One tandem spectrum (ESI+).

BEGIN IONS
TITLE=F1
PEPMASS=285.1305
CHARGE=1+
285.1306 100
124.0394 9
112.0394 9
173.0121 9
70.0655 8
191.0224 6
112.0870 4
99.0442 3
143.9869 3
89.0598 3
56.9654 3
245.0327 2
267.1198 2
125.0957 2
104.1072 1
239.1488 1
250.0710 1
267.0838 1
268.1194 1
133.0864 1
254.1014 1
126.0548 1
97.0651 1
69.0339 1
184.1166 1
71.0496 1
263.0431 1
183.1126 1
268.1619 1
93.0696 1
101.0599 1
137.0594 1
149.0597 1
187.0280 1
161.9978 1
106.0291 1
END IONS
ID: Probably not a sample metabolite as such: calcium adduct ion, CaC12H25N2OS+. RT 0.5 min.

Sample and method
Organism: Homo sapiens
MS platform: Q Exactive
Sample metadata: extract: ethanol-water (9:1); time: day 5; method: C18 reverse phase, positive ESI, Q Exactive; material: arm skin swab
